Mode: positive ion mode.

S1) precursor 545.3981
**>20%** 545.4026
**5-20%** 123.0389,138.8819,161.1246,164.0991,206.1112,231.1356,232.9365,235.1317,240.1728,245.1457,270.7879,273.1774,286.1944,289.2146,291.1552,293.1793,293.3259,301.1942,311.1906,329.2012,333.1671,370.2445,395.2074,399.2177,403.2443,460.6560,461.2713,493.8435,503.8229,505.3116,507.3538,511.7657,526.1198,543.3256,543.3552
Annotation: Tentative composition C28H58NaO8+. Another ion of the same compound would help confirm this. Some main peaks are unassigned, so the spectrum may be mixed. It comes off at 7.4 min.

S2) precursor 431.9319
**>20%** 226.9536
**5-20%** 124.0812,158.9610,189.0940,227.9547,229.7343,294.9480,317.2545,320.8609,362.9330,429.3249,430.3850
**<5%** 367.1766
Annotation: Likely inorganic or metal-containing ion. It comes off at 9.5 min.

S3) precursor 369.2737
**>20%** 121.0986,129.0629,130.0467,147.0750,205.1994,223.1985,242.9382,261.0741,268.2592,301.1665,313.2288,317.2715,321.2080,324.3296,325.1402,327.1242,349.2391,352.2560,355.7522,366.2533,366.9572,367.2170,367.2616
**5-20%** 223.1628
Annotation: Tentative composition C20H37N2O4+. Another ion of the same compound would help confirm this. Some main peaks are unassigned, so the spectrum may be mixed. It comes off at 5.8 min.

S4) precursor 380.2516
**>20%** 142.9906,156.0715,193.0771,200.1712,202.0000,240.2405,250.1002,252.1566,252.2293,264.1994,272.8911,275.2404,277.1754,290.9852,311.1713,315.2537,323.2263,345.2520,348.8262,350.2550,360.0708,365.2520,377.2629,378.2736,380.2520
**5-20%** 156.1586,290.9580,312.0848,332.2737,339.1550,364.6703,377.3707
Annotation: Tentative composition C18H35N3NaO4+. Another ion of the same compound would help confirm this. Some main peaks are unassigned, so the spectrum may be mixed. It comes off at 5.1 min.

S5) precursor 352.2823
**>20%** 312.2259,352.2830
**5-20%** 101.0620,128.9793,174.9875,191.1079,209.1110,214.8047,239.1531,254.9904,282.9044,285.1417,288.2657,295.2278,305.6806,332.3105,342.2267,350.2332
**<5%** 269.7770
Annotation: Tentative composition C19H39NNaO3+. Another ion of the same compound would help confirm this. It comes off at 5.3 min.

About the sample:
Organism: Homo sapiens
MS platform: maXis
Preparation in this study: Skin swabs extracted in 50% ethanol, analysed by LC-MS/MS on a Bruker maXis qTOF.
Sample: material: facial skin swab; time: day 10
Dataset: 3D molecular analysis of skin surface Time Course -man-Face. MS/MS Data
